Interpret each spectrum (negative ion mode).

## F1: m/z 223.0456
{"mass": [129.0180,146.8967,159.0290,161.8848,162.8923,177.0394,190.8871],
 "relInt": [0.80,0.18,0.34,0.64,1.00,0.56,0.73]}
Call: Likely inorganic or metal-containing ion. The spectrum may be mixed. Elutes at 1512 s. CE 21.5.

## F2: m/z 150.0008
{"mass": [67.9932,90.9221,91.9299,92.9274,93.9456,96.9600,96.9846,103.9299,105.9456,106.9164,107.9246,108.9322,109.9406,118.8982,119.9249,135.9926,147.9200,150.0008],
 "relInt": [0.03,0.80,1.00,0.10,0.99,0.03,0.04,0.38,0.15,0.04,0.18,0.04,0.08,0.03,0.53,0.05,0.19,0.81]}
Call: Likely inorganic or metal-containing ion. The spectrum may be mixed. Elutes at 1514 s. CE 21.5.

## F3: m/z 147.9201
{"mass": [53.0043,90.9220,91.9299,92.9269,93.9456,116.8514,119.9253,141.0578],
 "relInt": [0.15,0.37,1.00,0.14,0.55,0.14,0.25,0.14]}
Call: Likely inorganic or metal-containing ion. Elutes at 1514 s. CE 21.5.

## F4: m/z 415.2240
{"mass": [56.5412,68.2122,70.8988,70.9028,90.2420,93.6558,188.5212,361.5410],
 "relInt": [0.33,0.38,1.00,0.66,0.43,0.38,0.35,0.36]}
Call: Best ion formula, uncertain: C23H31N2O5-. This ion alone may not settle the call. Some main peaks are unassigned, so the spectrum may be mixed. Elutes at 1514 s. CE 21.5.

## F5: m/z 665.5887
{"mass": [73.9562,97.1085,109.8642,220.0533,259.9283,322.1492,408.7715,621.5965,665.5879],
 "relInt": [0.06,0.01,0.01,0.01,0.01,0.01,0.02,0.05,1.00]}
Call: Likely inorganic or metal-containing ion. Elutes at 1515 s. CE 21.5.

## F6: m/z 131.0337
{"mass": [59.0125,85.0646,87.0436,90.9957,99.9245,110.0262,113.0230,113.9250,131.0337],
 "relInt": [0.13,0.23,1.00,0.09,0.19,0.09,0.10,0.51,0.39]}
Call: Losses from the precursor: CO2 to 87.0436. The spectrum may be mixed. Elutes at 1516 s. CE 21.5.

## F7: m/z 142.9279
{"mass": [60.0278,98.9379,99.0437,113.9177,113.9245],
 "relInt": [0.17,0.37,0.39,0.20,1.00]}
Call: Likely inorganic or metal-containing ion. The spectrum may be mixed. Elutes at 1517 s. CE 21.5.

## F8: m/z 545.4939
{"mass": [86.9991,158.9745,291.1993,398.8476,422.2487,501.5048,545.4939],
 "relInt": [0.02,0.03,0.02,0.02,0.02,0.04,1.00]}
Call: Best ion formula, uncertain: C36H65O3-. Elutes at 1518 s. CE 21.5.

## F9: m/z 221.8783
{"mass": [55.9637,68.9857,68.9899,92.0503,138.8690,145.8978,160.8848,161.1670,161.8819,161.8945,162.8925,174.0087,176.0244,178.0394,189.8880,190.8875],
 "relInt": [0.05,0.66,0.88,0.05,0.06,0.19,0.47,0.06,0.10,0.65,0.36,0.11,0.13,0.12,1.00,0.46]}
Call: Likely inorganic or metal-containing ion. Elutes at 1518 s. CE 21.5.

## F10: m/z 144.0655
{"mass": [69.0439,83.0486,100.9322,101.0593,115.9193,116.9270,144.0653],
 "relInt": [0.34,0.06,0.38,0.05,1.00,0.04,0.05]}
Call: Likely inorganic or metal-containing ion. Elutes at 1518 s. CE 21.5.

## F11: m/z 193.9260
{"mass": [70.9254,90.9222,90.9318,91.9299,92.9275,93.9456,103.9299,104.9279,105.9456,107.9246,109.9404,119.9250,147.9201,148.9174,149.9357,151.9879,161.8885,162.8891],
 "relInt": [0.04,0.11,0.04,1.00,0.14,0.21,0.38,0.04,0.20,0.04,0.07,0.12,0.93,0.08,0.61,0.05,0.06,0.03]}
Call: Likely inorganic or metal-containing ion. Elutes at 1519 s. CE 21.5.

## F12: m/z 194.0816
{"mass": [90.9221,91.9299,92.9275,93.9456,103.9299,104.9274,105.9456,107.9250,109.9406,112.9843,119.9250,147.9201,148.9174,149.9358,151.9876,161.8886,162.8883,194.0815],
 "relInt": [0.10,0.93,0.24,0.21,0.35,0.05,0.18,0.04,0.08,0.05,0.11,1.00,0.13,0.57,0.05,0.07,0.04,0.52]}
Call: Likely inorganic or metal-containing ion. The spectrum may be mixed. Elutes at 1519 s. CE 21.5.

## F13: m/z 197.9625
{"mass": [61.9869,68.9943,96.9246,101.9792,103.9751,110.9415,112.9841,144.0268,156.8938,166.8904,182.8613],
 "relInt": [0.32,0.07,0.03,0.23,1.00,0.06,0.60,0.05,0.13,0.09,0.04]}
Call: Likely inorganic or metal-containing ion. Elutes at 1519 s. CE 21.5.

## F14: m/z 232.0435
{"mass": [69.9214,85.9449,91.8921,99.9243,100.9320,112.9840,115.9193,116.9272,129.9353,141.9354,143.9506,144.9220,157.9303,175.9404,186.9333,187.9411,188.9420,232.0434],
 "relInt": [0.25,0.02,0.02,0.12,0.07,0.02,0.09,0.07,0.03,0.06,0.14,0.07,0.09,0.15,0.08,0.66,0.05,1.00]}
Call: Likely inorganic or metal-containing ion. The spectrum may be mixed. Elutes at 1519 s. CE 21.5.

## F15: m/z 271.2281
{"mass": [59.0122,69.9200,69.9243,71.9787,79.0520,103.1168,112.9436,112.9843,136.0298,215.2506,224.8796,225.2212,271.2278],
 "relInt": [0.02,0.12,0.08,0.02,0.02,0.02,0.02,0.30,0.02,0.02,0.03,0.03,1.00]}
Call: Best ion formula, uncertain: C16H31O3-. The spectrum may be mixed. Elutes at 1520 s. CE 21.5.

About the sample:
Source: Solanum lycopersicum
MS platform: Thermo Q Exactive Plus Orbitrap
Preparation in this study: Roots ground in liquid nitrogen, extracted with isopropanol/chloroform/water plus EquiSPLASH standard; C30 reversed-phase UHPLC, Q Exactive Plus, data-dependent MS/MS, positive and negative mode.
Strain: Moneymaker
Treatment: hypoxia (48 h waterlogging)
Material: roots
Extract: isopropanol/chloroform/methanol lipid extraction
Method: C30 reversed phase, negative mode
Project: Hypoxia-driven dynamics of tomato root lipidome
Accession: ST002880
